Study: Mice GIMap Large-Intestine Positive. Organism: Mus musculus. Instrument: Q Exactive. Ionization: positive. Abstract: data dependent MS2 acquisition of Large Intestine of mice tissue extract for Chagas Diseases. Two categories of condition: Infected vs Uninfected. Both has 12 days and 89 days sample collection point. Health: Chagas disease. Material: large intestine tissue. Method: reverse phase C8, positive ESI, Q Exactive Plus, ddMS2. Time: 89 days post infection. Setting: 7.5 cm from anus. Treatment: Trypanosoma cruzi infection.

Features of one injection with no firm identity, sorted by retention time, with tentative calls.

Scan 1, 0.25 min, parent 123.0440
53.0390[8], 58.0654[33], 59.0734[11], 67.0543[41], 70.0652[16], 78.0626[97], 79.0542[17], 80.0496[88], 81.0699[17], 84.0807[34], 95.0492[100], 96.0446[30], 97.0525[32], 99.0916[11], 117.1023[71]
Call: Mass differences fit CO to 95.0492, CO2 to 79.0542. Low-mass fragments fit 95.0492 C6H7O+, 79.0542 C6H7+, 67.0543 C5H7+, 58.0654 C3H8N+, 53.0390 C4H5+. Formula: undetermined. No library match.

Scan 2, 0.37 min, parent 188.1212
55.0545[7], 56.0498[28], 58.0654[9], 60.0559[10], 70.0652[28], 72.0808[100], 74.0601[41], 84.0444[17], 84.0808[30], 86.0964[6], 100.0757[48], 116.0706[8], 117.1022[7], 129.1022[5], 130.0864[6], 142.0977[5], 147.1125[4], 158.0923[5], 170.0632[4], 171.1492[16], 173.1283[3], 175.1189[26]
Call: Low-mass fragments fit 86.0964 C5H12N+, 84.0808 C5H10N+, 72.0808 C4H10N+, 70.0652 C4H8N+, 58.0654 C3H8N+, 56.0498 C3H6N+, 55.0545 C4H7+. Commonly read as 84.0808 (lysine or pipecolate immonium), 70.0652 (proline immonium), though other structures fit. Formula: undetermined. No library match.

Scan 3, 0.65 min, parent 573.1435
84.0808[6] "C5H10N+", 97.0284[73] "C5H5O2+", 112.0505[100] "C4H6N3O+", 136.0618[99] "C5H6N5+", 348.0704[19], 444.0916[6] "C15H19N5O9P+ (loss of C4H7N3O2)", 462.1025[10] "C15H21N5O10P+ (loss of C4H5N3O)"
Call: Tentatively Nc1ccn(C2OC(CO)C(O)C2OP(=O)(O)OCC2OC(n3cnc4c(N)ncnc43)C(O)C2O)c(=O)n1 or a related isomer (C19H25N8O11P, [M+H]+). Class: Pyrimidine nucleotides.
Candidates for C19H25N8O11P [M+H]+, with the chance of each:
  30% Nc1ccn(C2OC(COP(=O)(O)OC3C(CO)OC(n4cnc5c(N)ncnc54)C3O)C(O)C2O)c(=O)n1
  14% Nc1ccn(C2OC(CO)C(O)C2OP(=O)(O)OCC2OC(n3cnc4c(N)ncnc43)C(O)C2O)c(=O)n1
  12% CpA, Nc1ccn(C2OC(CO)C(OP(=O)(O)OCC3OC(n4cnc5c(N)ncnc54)C(O)C3O)C2O)c(=O)n1
  7% Nc1ccn(C2OC(COP(=O)(O)OC3C(O)C(CO)OC3n3cnc4c(N)ncnc43)C(O)C2O)c(=O)n1
  37% not listed

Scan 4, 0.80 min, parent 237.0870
55.0546[9] "C4H7+ (loss of C7H6N2O4)", 61.0109[78], 67.0544[8] "C5H7+ (loss of C6H6N2O4)", 69.0700[11] "C5H9+ (loss of C6H4N2O4)", 81.0698[11] "C6H9+ (loss of C5H4N2O4)", 83.0855[9], 86.0059[17], 94.0651[46] "C6H8N+ (loss of C5H5NO4)", 95.0856[9] "C7H11+ (loss of C4H2N2O4)", 99.0078[11] "C4H3O3+ (loss of C7H10N2O)", 104.0495[11] "C7H6N+ (loss of C4H7NO4)", 118.0651[45] "C8H8N+ (loss of C3H5NO4)", 120.0444[21] "C7H6NO+ (loss of C4H7NO3)", 132.0445[14] "C8H6NO+ (loss of C3H7NO3)", 136.0757[85] "C8H10NO+ (loss of C3H3NO3)", 146.0600[98] "C9H8NO+ (loss of C2H5NO3)", 150.0549[24] "C8H8NO2+ (loss of C3H5NO2)", 152.0165[45], 164.0704[11] "C9H10NO2+ (loss of C2H3NO2)", 174.0549[60] "C10H8NO2+ (loss of CH5NO2)", 177.0117[100], 191.0275[8], 192.0655[66] "C10H10NO3+ (loss of CH3NO)", 193.9729[17], 202.0499[26] "C11H8NO3+ (loss of H2O + NH3)", 219.2106[9], 220.0605[25] "C11H10NO4+ (loss of NH3)", 237.0865[13] "C11H13N2O4+ precursor"
Call: Tentatively Formylkynurenine, NC(CC(=O)c1ccccc1NC=O)C(=O)O (C11H12N2O4, [M+H]+). Class: Organooxygen compounds.
Candidates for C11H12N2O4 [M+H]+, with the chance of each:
  69% Formylkynurenine, NC(CC(=O)c1ccccc1NC=O)C(=O)O
  16% 4-(2-aminophenyl)-2-formamido-4-oxobutanoic acid, Nc1ccccc1C(=O)CC(NC=O)C(=O)O
  15% not listed

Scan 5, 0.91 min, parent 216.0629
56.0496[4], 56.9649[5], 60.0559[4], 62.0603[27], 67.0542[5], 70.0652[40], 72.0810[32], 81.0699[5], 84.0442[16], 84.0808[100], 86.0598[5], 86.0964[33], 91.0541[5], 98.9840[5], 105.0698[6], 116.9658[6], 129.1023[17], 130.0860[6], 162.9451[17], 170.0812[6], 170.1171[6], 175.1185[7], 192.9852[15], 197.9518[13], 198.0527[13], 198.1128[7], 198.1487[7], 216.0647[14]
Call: Tentative composition C10H11NNaO3+. This ion alone may not settle the call.

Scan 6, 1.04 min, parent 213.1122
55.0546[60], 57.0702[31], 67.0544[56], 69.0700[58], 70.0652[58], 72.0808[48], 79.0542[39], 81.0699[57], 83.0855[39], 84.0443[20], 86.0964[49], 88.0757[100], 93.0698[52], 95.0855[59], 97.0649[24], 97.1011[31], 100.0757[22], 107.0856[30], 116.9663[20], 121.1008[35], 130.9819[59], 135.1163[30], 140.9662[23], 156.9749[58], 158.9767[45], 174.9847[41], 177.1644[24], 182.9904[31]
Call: Mass differences fit C5H8O4 to 81.0699, C6H10O4 to 67.0544. Low-mass fragments fit 135.1163 C10H15+, 121.1008 C9H13+, 107.0856 C8H11+, 97.1011 C7H13+, 97.0649 C6H9O+, 95.0855 C7H11+, 93.0698 C7H9+, 88.0757 C4H10NO+, 83.0855 C6H11+, 81.0699 C6H9+, 79.0542 C6H7+, 72.0808 C4H10N+, 70.0652 C4H8N+, 69.0700 C5H9+, 67.0544 C5H7+, 57.0702 C4H9+, 55.0546 C4H7+. Commonly read as 70.0652 (proline immonium), though other structures fit. Formula: undetermined. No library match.

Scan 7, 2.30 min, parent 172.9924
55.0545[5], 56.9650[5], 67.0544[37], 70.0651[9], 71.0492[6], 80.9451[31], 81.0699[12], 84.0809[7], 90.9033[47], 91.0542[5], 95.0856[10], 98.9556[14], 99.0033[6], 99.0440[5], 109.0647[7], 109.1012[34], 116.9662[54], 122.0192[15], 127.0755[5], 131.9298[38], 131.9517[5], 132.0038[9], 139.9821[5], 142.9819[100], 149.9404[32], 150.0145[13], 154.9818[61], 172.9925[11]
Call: Mass differences fit H2O to 154.9818, CH2O to 142.9819. Formula: undetermined. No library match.

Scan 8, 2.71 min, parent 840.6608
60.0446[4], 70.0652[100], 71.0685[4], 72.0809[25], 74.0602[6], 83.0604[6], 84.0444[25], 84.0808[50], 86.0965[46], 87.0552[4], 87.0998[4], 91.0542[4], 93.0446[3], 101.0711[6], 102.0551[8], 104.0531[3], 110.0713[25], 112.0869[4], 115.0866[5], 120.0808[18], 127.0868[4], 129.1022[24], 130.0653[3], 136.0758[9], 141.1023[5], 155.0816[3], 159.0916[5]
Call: Low-mass fragments fit 136.0758 C8H10NO+, 129.1022 C6H13N2O+, 120.0808 C8H10N+, 110.0713 C5H8N3+, 102.0551 C4H8NO2+, 101.0711 C4H9N2O+, 86.0965 C5H12N+, 84.0808 C5H10N+, 84.0444 C4H6NO+, 83.0604 C4H7N2+, 74.0602 C3H8NO+, 72.0809 C4H10N+, 70.0652 C4H8N+. Commonly read as 120.0808 (phenylalanine immonium), 110.0713 (histidine immonium), 86.0965 (leucine or isoleucine immonium), though other structures fit. Formula: undetermined. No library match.

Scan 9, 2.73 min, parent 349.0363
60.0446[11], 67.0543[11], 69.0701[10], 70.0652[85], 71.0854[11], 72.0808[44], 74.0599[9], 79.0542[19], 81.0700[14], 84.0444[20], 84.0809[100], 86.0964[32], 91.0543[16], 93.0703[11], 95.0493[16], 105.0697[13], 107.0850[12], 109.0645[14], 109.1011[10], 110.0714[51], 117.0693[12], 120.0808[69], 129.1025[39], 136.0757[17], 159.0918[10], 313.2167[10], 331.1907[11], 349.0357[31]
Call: Low-mass fragments fit 136.0757 C8H10NO+, 129.1025 C6H13N2O+, 120.0808 C8H10N+, 110.0714 C5H8N3+, 109.1011 C8H13+, 109.0645 C7H9O+, 107.0850 C8H11+, 105.0697 C8H9+, 95.0493 C6H7O+, 93.0703 C7H9+, 91.0543 C7H7+, 86.0964 C5H12N+, 84.0809 C5H10N+, 84.0444 C4H6NO+, 81.0700 C6H9+, 79.0542 C6H7+, 74.0599 C3H8NO+, 72.0808 C4H10N+, 71.0854 C5H11+, 70.0652 C4H8N+, 69.0701 C5H9+, 67.0543 C5H7+, 60.0446 C2H6NO+. Commonly read as 136.0757 (tyrosine immonium), 120.0808 (phenylalanine immonium), 110.0714 (histidine immonium), though other structures fit. Candidate ion formulas, none certain: C10H14N4O6PS+ (93% of fragment height). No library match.

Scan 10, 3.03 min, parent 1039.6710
86.0962[50] "C5H12N+", 98.9839[6] "H4O4P+", 104.1067[85] "C5H14NO+", 124.9995[31] "C2H6O4P+", 184.0728[100] "C5H15NO4P+", 496.3384[28], 520.3383[9], 544.3385[27]
Call: Tentative composition C52H101N2O14P2+.

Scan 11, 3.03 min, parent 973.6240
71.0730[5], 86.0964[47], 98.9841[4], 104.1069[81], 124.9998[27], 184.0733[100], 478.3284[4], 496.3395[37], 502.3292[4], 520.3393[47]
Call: Low-mass fragments fit 104.1069 C5H14NO+, 86.0964 C5H12N+. Commonly read as 104.1069 (choline), though other structures fit. Formula: undetermined. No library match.

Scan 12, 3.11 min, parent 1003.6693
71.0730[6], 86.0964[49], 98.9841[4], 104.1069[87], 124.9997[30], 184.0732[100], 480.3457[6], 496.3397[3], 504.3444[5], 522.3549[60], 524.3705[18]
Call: Low-mass fragments fit 104.1069 C5H14NO+, 86.0964 C5H12N+. Commonly read as 104.1069 (choline), though other structures fit. Formula: undetermined. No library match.

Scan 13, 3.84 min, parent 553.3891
86.0964[10], 104.1070[18], 125.0000[6], 184.0735[16] "C9H12O4+•", 263.1981[4], 313.1807[100] "C15H30NaO3S+", 553.3905[69] "C30H58NaO5S+ precursor"
Call: [M+Na]+ of C30H58O5S; probably CCCCCCCCCCCCOC(=O)CCSCCC(=O)OCCCCCCC(O)CCCCC or a near isomer. Class: Carboxylic acids and derivatives. This ion alone may not settle the call.

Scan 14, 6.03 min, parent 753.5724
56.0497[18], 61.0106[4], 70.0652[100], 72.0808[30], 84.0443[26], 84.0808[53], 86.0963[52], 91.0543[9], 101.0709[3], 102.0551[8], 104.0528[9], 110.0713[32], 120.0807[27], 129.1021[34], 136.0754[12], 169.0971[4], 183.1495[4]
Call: Candidate ion formulas, none certain: C41H77N4O8+ (94% of fragment height). Under C41H77N4O8+: assigned ions: 169.0971 C8H13N2O2+, 136.0754 C8H10NO+, 129.1021 C6H13N2O+, 120.0807 C8H10N+, 110.0713 C5H8N3+, 102.0551 C4H8NO2+, 91.0543 C7H7+, 86.0963 C5H12N+, 84.0808 C5H10N+, 84.0443 C4H6NO+, 72.0808 C4H10N+, 70.0652 C4H8N+, 56.0497 C3H6N+. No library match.

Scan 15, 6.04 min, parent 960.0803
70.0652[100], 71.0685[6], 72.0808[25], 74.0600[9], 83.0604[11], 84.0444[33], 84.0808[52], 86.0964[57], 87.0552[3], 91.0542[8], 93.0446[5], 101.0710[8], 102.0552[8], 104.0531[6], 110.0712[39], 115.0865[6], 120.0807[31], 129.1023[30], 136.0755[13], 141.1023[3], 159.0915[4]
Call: Low-mass fragments fit 136.0755 C8H10NO+, 129.1023 C6H13N2O+, 120.0807 C8H10N+, 115.0865 C5H11N2O+, 110.0712 C5H8N3+, 102.0552 C4H8NO2+, 101.0710 C4H9N2O+, 93.0446 C5H5N2+, 91.0542 C7H7+, 86.0964 C5H12N+, 84.0808 C5H10N+, 84.0444 C4H6NO+, 83.0604 C4H7N2+, 74.0600 C3H8NO+, 72.0808 C4H10N+, 70.0652 C4H8N+. Commonly read as 120.0807 (phenylalanine immonium), 110.0712 (histidine immonium), 86.0964 (leucine or isoleucine immonium), though other structures fit. Formula: undetermined. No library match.

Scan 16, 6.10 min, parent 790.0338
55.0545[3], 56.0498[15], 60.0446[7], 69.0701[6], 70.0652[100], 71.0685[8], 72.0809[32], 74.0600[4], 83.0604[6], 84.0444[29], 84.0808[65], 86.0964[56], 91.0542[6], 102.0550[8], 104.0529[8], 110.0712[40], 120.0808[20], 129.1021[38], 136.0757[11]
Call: Low-mass fragments fit 136.0757 C8H10NO+, 129.1021 C6H13N2O+, 120.0808 C8H10N+, 110.0712 C5H8N3+, 102.0550 C4H8NO2+, 91.0542 C7H7+, 86.0964 C5H12N+, 84.0808 C5H10N+, 84.0444 C4H6NO+, 83.0604 C4H7N2+, 72.0809 C4H10N+, 70.0652 C4H8N+, 69.0701 C5H9+, 60.0446 C2H6NO+, 56.0498 C3H6N+. Commonly read as 120.0808 (phenylalanine immonium), 110.0712 (histidine immonium), 86.0964 (leucine or isoleucine immonium), though other structures fit. Formula: undetermined. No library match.

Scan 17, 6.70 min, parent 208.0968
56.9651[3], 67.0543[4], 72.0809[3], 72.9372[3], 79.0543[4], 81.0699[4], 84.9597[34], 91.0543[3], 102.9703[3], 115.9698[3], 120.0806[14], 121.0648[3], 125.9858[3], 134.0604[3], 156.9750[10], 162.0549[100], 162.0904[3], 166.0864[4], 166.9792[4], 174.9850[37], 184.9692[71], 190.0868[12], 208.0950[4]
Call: Likely formula C11H13NO3 ([M+H]+, ion C11H14NO3+). Some main peaks are unassigned, so the spectrum may be mixed.
